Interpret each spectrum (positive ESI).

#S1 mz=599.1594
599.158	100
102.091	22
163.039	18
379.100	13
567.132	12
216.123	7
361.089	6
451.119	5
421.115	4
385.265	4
Likely formula C24H32O16 ([M+Na]+, ion C24H32NaO16+). This scan alone may not settle the call. Retention 2.3 min.
Fragment ions: 599.158 = C24H32NaO16+ (precursor); 567.132 = C23H28NaO15+ loss of CH4O; 421.115 = C20H21O10+; 379.100 = C16H20NaO9+; 361.089 = C16H18NaO8+; 163.039 = C9H7O3+

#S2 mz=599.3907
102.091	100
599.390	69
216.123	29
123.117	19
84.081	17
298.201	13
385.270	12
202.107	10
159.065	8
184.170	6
Low-mass fragments fit 159.065 C7H11O4+, 123.117 C9H15+, 102.091 C5H12NO+, 84.081 C5H10N+. Often a marker: 84.081 (lysine or pipecolate immonium); isomers are possible. Formula candidates: C31H55N2O9+ 0.37. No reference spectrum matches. Retention 2.2 min.

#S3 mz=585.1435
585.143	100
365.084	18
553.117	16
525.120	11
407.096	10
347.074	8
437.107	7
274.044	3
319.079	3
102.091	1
Ion formula probably C23H30NaO16+. Retention 2.0 min.
Fragment ions: 585.143 = C23H30NaO16+ (precursor); 553.117 = C22H26NaO15+ loss of CH4O; 525.120 = C21H26NaO14+ loss of C2H4O2; 407.096 = C17H20NaO10+; 365.084 = C15H18NaO9+; 347.074 = C15H16NaO8+; 319.079 = C14H16NaO7+; 274.044 = C12H11NaO6+•

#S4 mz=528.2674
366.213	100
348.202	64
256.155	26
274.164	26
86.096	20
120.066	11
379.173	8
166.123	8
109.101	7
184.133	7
Likely formula C22H41NO13 ([M+H]+, ion C22H42NO13+). Retention 2.1 min.
Fragment ions: 366.213 = C16H32NO8+; 348.202 = C16H30NO7+; 274.164 = C13H24NO5+; 256.155 = C13H22NO4+; 184.133 = C10H18NO2+; 166.123 = C10H16NO+; 120.066 = C4H10NO3+; 109.101 = C8H13+; 86.096 = C5H12N+

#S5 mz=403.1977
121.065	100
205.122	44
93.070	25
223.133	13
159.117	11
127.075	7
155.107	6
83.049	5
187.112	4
Likely formula C19H30O9 ([M+H]+, ion C19H31O9+). Retention 1.6 min.
Fragment ions: 223.133 = C13H19O3+; 205.122 = C13H17O2+; 187.112 = C13H15O+; 159.117 = C12H15+; 155.107 = C9H15O2+; 127.075 = C7H11O2+; 121.065 = C8H9O+; 93.070 = C7H9+; 83.049 = C5H7O+

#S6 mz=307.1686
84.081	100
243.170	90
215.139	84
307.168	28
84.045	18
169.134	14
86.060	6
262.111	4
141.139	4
Formula candidates: C13H27N2O4S+ 0.84. If right, neutral C13H26N2O4S, [M+H]+. If C13H27N2O4S+: fragment formulas: 262.111 C11H20NO4S+, 243.170 C12H23N2O3+, 215.139 C10H19N2O3+, 169.134 C9H17N2O+, 141.139 C8H17N2+, 86.060 C4H8NO+, 84.081 C5H10N+, 84.045 C4H6NO+. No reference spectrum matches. Retention 1.3 min.

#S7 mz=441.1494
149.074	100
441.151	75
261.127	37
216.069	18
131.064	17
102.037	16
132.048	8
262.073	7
Formula candidates: C23H25N2O5S+ 0.24. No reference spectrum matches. Retention 1.5 min.

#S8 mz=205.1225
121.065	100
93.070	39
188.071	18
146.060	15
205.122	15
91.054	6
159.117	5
Ion formula C13H17O2+; adduct and structure open. This scan alone may not settle the call. Retention 1.6 min.
Fragment ions: 205.122 = C13H17O2+ (precursor); 159.117 = C12H15+ loss of CH2O2; 121.065 = C8H9O+ loss of C5H8O; 93.070 = C7H9+; 91.054 = C7H7+

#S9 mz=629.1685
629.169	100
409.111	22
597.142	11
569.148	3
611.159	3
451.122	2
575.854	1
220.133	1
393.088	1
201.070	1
Likely formula C25H34O17 ([M+Na]+, ion C25H34NaO17+). Retention 2.5 min.
Fragment ions: 629.169 = C25H34NaO17+ (precursor); 611.159 = C25H32NaO16+ loss of H2O; 597.142 = C24H30NaO16+ loss of CH4O; 569.148 = C23H30NaO15+ loss of C2H4O2; 409.111 = C17H22NaO10+; 393.088 = C11H21O15+; 201.070 = C16H9+

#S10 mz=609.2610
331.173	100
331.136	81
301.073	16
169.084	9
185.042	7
Formula candidates: C31H42N2NaO7S+ 0.27. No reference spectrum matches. Retention 2.1 min.

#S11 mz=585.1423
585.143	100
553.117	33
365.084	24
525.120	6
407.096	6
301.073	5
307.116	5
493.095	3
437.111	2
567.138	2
Ion formula probably C23H30NaO16+. Retention 2.1 min.
Fragment ions: 585.143 = C23H30NaO16+ (precursor); 553.117 = C22H26NaO15+ loss of CH4O; 525.120 = C21H26NaO14+ loss of C2H4O2; 493.095 = C20H22NaO13+ loss of C3H8O3; 365.084 = C15H18NaO9+; 307.116 = C14H20NaO6+

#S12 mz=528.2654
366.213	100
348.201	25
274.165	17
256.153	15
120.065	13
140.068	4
Likely formula C22H41NO13 ([M+H]+, ion C22H42NO13+). Retention 2.1 min.
Fragment ions: 366.213 = C16H32NO8+; 348.201 = C16H30NO7+; 274.165 = C13H24NO5+; 120.065 = C4H10NO3+

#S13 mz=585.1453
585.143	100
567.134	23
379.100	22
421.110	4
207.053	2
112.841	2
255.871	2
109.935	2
Likely formula C23H30O16 ([M+Na]+, ion C23H30NaO16+). This scan alone may not settle the call. Retention 2.3 min.
Fragment ions: 585.143 = C23H30NaO16+ (precursor); 567.134 = C23H28NaO15+ loss of H2O; 421.110 = C18H22NaO10+; 379.100 = C16H20NaO9+

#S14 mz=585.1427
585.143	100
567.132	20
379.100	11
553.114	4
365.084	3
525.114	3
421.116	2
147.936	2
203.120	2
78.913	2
Likely formula C23H30O16 ([M+Na]+, ion C23H30NaO16+). Retention 2.3 min.
Fragment ions: 585.143 = C23H30NaO16+ (precursor); 567.132 = C23H28NaO15+ loss of H2O; 379.100 = C16H20NaO9+; 365.084 = C15H18NaO9+

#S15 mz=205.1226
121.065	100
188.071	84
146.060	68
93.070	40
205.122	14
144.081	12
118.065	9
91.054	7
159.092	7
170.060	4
Ion formula C13H17O2+; adduct and structure open. This scan alone may not settle the call. Much of the strong signal is not assigned to this ion. Retention 1.4 min.

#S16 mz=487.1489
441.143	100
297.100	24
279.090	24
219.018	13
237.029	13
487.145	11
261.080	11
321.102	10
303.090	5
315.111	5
Losses from the precursor: CH2O2 to 441.143. Formula candidates: C19H27N4O9S+ 0.08. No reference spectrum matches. Retention 1.5 min.

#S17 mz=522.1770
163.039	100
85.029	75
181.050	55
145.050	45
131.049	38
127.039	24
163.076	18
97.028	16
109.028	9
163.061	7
Formula candidates: C28H28NO9+ 0.78. If C28H28NO9+: main product ions: 181.050 C9H9O4+, 163.076 C10H11O2+, 163.061 C6H11O5+, 163.039 C9H7O3+, 145.050 C6H9O4+, 131.049 C9H7O+, 127.039 C6H7O3+, 109.028 C6H5O2+, 97.028 C5H5O2+, 85.029 C4H5O2+. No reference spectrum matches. Retention 1.4 min.

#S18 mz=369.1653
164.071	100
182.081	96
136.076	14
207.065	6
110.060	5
Ion formula probably C17H25N2O7+. This ion alone may not settle the call. Retention 1.8 min.
Fragment ions: 207.065 = C11H11O4+; 182.081 = C9H12NO3+; 164.071 = C9H10NO2+; 136.076 = C8H10NO+; 110.060 = C6H8NO+

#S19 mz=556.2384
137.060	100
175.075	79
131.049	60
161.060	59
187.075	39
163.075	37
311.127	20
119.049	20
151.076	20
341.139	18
Tentatively COc1cc(C(OC2OC(CO)C(O)C(O)C2O)C(CO)Oc2ccc(C=CCO)cc2OC)ccc1O or a related isomer (C26H34O12, [M+NH4]+). Retention 2.0 min.
Fragment ions: 187.075 = C12H11O2+; 175.075 = C11H11O2+; 163.075 = C10H11O2+; 161.060 = C10H9O2+; 151.076 = C9H11O2+; 137.060 = C8H9O2+; 131.049 = C9H7O+; 119.049 = C8H7O+
Possible structures for C26H34O12 [M+NH4]+ (probability): 0.30 Citrusin A, COc1cc(C=CCO)ccc1OC(CO)C(O)c1ccc(OC2OC(CO)C(O)C(O)C2O)c(OC)c1; 0.13 COc1ccc(C(OC2OC(CO)C(O)C(O)C2O)C(CO)Oc2ccc(C=CCO)cc2OC)cc1O; 0.11 COc1cc(C(OC2OC(CO)C(O)C(O)C2O)C(CO)Oc2ccc(C=CCO)cc2OC)ccc1O; 0.07 COc1cc(C(O)C(CO)Oc2ccc(C=CCOC3OC(CO)C(O)C(O)C3O)cc2OC)ccc1O; 0.07 COc1cc(C(O)C(COC2OC(CO)C(O)C(O)C2O)Oc2ccc(C=CCO)cc2OC)ccc1O; 0.32 other

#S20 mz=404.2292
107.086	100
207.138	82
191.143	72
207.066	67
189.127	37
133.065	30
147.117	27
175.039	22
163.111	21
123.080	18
Likely formula C19H30O8 ([M+NH4]+, ion C19H34NO8+). Retention 2.2 min.
Fragment ions: 207.138 = C13H19O2+; 207.066 = C11H11O4+; 191.143 = C13H19O+; 189.127 = C13H17O+; 175.039 = C10H7O3+; 163.111 = C11H15O+; 147.117 = C11H15+; 133.065 = C9H9O+; 123.080 = C8H11O+; 107.086 = C8H11+

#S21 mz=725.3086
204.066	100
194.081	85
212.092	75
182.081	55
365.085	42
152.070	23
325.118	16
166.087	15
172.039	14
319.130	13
Low-mass fragments fit 166.087 C9H12NO2+, 152.070 C8H10NO2+. Formula candidates: C29H49N4O17+ 0.26. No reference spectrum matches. Retention 2.7 min.

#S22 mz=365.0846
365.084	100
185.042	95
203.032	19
Likely formula C15H18O9 ([M+Na]+, ion C15H18NaO9+). Retention 1.2 min.
Fragment ions: 365.084 = C15H18NaO9+ (precursor); 203.032 = C9H8NaO4+; 185.042 = C6H10NaO5+
Possible structures for C15H18O9 [M+Na]+ (probability): 0.28 Caffeic acid 3-glucoside, O=C(O)C=Cc1ccc(O)c(OC2OC(CO)C(O)C(O)C2O)c1; 0.07 O=C(O)C(=Cc1ccc(O)cc1)OC1OC(CO)C(O)C(O)C1O; 0.65 other

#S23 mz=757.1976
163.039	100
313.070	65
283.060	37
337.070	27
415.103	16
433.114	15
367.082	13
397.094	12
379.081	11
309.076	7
Tentatively O=C(C=Cc1ccc(O)c(O)c1)OCC1OC(OC2C(c3c(O)cc4oc(-c5ccc(O)cc5)cc(=O)c4c3O)OC(CO)C(O)C2O)C(O)C(O)C1O or a related isomer (C36H36O18, [M+H]+). Likely class: Flavonoids. Retention 2.7 min.
Fragment ions: 433.114 = C21H21O10+; 415.103 = C21H19O9+; 397.094 = C21H17O8+; 379.081 = C21H15O7+; 367.082 = C20H15O7+; 337.070 = C19H13O6+; 313.070 = C17H13O6+; 309.076 = C18H13O5+; 283.060 = C16H11O5+; 163.039 = C9H7O3+
Possible structures for C36H36O18 [M+H]+ (probability): 0.23 O=C(C=Cc1ccc(O)c(O)c1)OCC1OC(OC2C(c3c(O)cc4oc(-c5ccc(O)cc5)cc(=O)c4c3O)OC(CO)C(O)C2O)C(O)C(O)C1O; 0.08 Isovitexin 7-O-(6'''-caffeoyl)-glucopyranoside, O=C(C=Cc1ccc(O)c(O)c1)OCC1OC(Oc2cc3oc(-c4ccc(O)cc4)cc(=O)c3c(O)c2C2OC(CO)C(O)C(O)C2O)C(O)C(O)C1O; 0.69 other

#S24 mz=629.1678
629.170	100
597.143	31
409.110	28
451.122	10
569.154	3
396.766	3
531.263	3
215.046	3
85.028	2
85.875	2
Likely formula C25H34O17 ([M+Na]+, ion C25H34NaO17+). Retention 2.4 min.
Fragment ions: 629.170 = C25H34NaO17+ (precursor); 597.143 = C24H30NaO16+ loss of CH4O; 451.122 = C19H24NaO11+; 409.110 = C17H22NaO10+; 85.028 = C4H5O2+

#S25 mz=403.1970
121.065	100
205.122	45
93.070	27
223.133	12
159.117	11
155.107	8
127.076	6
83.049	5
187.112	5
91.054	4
Likely formula C19H30O9 ([M+H]+, ion C19H31O9+). Retention 1.4 min.
Fragment ions: 223.133 = C13H19O3+; 205.122 = C13H17O2+; 187.112 = C13H15O+; 159.117 = C12H15+; 155.107 = C9H15O2+; 127.076 = C7H11O2+; 121.065 = C8H9O+; 93.070 = C7H9+; 91.054 = C7H7+; 83.049 = C5H7O+

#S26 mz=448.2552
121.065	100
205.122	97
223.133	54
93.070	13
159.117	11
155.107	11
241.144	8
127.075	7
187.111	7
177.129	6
Ion formula probably C21H38NO9+. Retention 1.4 min.
Fragment ions: 241.144 = C13H21O4+; 223.133 = C13H19O3+; 205.122 = C13H17O2+; 187.111 = C13H15O+; 159.117 = C12H15+; 155.107 = C9H15O2+; 127.075 = C7H11O2+; 121.065 = C8H9O+; 93.070 = C7H9+

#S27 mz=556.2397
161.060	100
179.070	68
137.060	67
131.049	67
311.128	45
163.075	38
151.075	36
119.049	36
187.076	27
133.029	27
Tentatively COc1cc(C(OC2OC(CO)C(O)C(O)C2O)C(CO)Oc2ccc(C=CCO)cc2OC)ccc1O or a related isomer (C26H34O12, [M+NH4]+). Retention 2.2 min.
Fragment ions: 187.076 = C12H11O2+; 179.070 = C10H11O3+; 163.075 = C10H11O2+; 161.060 = C10H9O2+; 151.075 = C9H11O2+; 137.060 = C8H9O2+; 133.029 = C8H5O2+; 131.049 = C9H7O+; 119.049 = C8H7O+
Possible structures for C26H34O12 [M+NH4]+ (probability): 0.30 Citrusin A, COc1cc(C=CCO)ccc1OC(CO)C(O)c1ccc(OC2OC(CO)C(O)C(O)C2O)c(OC)c1; 0.13 COc1ccc(C(OC2OC(CO)C(O)C(O)C2O)C(CO)Oc2ccc(C=CCO)cc2OC)cc1O; 0.11 COc1cc(C(OC2OC(CO)C(O)C(O)C2O)C(CO)Oc2ccc(C=CCO)cc2OC)ccc1O; 0.07 COc1cc(C(O)C(CO)Oc2ccc(C=CCOC3OC(CO)C(O)C(O)C3O)cc2OC)ccc1O; 0.07 COc1cc(C(O)C(COC2OC(CO)C(O)C(O)C2O)Oc2ccc(C=CCO)cc2OC)ccc1O; 0.32 other

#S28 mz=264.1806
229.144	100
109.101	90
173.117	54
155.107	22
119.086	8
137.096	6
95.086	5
A weak lead: MG 9:1;O, C12H22O5, [M+NH4]+. Retention 2.7 min.
Fragment ions: 229.144 = C12H21O4+ loss of H2O + NH3; 173.117 = C9H17O3+ loss of C3H9NO2; 155.107 = C9H15O2+; 137.096 = C9H13O+; 119.086 = C9H11+; 109.101 = C8H13+; 95.086 = C7H11+

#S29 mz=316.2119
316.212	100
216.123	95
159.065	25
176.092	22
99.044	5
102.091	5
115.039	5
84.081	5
[M+H]+ of C16H29NO5; best candidate, uncertain: COC(=O)CCC(=O)OCCN1C(C)(C)CC(O)CC1(C)C. Retention 1.6 min.
Fragment ions: 316.212 = C16H30NO5+ (precursor); 216.123 = C10H18NO4+; 176.092 = C7H14NO4+; 159.065 = C7H11O4+; 115.039 = C5H7O3+; 102.091 = C5H12NO+; 99.044 = C5H7O2+; 84.081 = C5H10N+
Possible structures for C16H29NO5 [M+H]+ (probability): 0.66 COC(=O)CCC(=O)OCCN1C(C)(C)CC(O)CC1(C)C; 0.06 C=C(CC(=O)OC)OOCCN1C(C)(C)CC(O)CC1(C)C; 0.03 COC(=O)CCC(=O)OCCN1C(C)(C)CCC(O)C1(C)C; 0.25 other

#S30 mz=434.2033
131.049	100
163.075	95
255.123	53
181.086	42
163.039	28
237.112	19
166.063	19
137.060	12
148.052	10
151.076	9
Tentatively COc1cc(C=CCO)ccc1OC(CO)COC1OC(CO)C(O)C(O)C1O or a related isomer (C19H28O10, [M+NH4]+). Retention 1.8 min.
Fragment ions: 255.123 = C13H19O5+; 237.112 = C13H17O4+; 181.086 = C10H13O3+; 166.063 = C9H10O3+•; 163.075 = C10H11O2+; 163.039 = C9H7O3+; 151.076 = C9H11O2+; 137.060 = C8H9O2+; 131.049 = C9H7O+
Possible structures for C19H28O10 [M+NH4]+ (probability): 0.28 COc1cc(C=CCO)ccc1OC(CO)COC1OC(CO)C(O)C(O)C1O; 0.13 COc1cc(C=CCOC(CO)COC2OC(CO)C(O)C(O)C2O)ccc1O; 0.59 other

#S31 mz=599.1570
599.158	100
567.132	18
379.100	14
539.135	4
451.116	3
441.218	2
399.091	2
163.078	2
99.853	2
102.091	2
Likely formula C24H32O16 ([M+Na]+, ion C24H32NaO16+). This scan alone may not settle the call. Retention 2.4 min.
Fragment ions: 599.158 = C24H32NaO16+ (precursor); 567.132 = C23H28NaO15+ loss of CH4O; 399.091 = C15H20NaO11+; 379.100 = C16H20NaO9+

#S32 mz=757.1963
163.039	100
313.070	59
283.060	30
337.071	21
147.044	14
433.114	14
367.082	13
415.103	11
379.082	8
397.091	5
Tentatively O=C(C=Cc1ccc(O)c(O)c1)OCC1OC(OC2C(c3c(O)cc4oc(-c5ccc(O)cc5)cc(=O)c4c3O)OC(CO)C(O)C2O)C(O)C(O)C1O or a related isomer (C36H36O18, [M+H]+). Likely class: Flavonoids. Retention 2.8 min.
Fragment ions: 433.114 = C21H21O10+; 415.103 = C21H19O9+; 397.091 = C21H17O8+; 379.082 = C21H15O7+; 367.082 = C20H15O7+; 337.071 = C19H13O6+; 313.070 = C17H13O6+; 283.060 = C16H11O5+; 163.039 = C9H7O3+; 147.044 = C9H7O2+
Possible structures for C36H36O18 [M+H]+ (probability): 0.23 O=C(C=Cc1ccc(O)c(O)c1)OCC1OC(OC2C(c3c(O)cc4oc(-c5ccc(O)cc5)cc(=O)c4c3O)OC(CO)C(O)C2O)C(O)C(O)C1O; 0.08 Isovitexin 7-O-(6'''-caffeoyl)-glucopyranoside, O=C(C=Cc1ccc(O)c(O)c1)OCC1OC(Oc2cc3oc(-c4ccc(O)cc4)cc(=O)c3c(O)c2C2OC(CO)C(O)C(O)C2O)C(O)C(O)C1O; 0.69 other

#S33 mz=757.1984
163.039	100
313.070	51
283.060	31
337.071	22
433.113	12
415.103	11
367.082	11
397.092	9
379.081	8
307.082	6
Tentatively O=C(C=Cc1ccc(O)c(O)c1)OCC1OC(OC2C(c3c(O)cc4oc(-c5ccc(O)cc5)cc(=O)c4c3O)OC(CO)C(O)C2O)C(O)C(O)C1O or a related isomer (C36H36O18, [M+H]+). Likely class: Flavonoids. Retention 2.5 min.
Fragment ions: 433.113 = C21H21O10+; 415.103 = C21H19O9+; 397.092 = C21H17O8+; 379.081 = C21H15O7+; 367.082 = C20H15O7+; 337.071 = C19H13O6+; 313.070 = C17H13O6+; 307.082 = C15H15O7+; 283.060 = C16H11O5+; 163.039 = C9H7O3+
Possible structures for C36H36O18 [M+H]+ (probability): 0.23 O=C(C=Cc1ccc(O)c(O)c1)OCC1OC(OC2C(c3c(O)cc4oc(-c5ccc(O)cc5)cc(=O)c4c3O)OC(CO)C(O)C2O)C(O)C(O)C1O; 0.08 Isovitexin 7-O-(6'''-caffeoyl)-glucopyranoside, O=C(C=Cc1ccc(O)c(O)c1)OCC1OC(Oc2cc3oc(-c4ccc(O)cc4)cc(=O)c3c(O)c2C2OC(CO)C(O)C(O)C2O)C(O)C(O)C1O; 0.69 other

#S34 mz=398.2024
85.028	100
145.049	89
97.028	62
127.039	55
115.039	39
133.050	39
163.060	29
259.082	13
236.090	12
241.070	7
Tentatively C=C(C)CCOC1OC(COC2OCC(O)C(O)C2O)C(O)C(O)C1O or a related isomer (C16H28O10, [M+NH4]+). Likely class: Fatty Acyls. Retention 1.6 min.
Fragment ions: 163.060 = C6H11O5+; 145.049 = C6H9O4+; 133.050 = C5H9O4+; 127.039 = C6H7O3+; 115.039 = C5H7O3+; 97.028 = C5H5O2+; 85.028 = C4H5O2+
Possible structures for C16H28O10 [M+NH4]+ (probability): 0.08 C=C(C)CCOC1OC(COC2OCC(O)C(O)C2O)C(O)C(O)C1O; 0.05 C=C(C)CCOC1OC(COC2OC(CO)C(O)C2O)C(O)C(O)C1O; 0.05 CCC=CCOC1OC(COC2OCC(O)C(O)C2O)C(O)C(O)C1O; 0.82 other

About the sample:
Organism or sample type: Cucumis melo (melon)
Acquired on: Q Exactive
Sample: material: leaves; time: 5 days; treatment: co-inoculation Pseudomonas chlororaphis 1606 + Bacillus subtilis triple mutant
Project: bacterized leaves
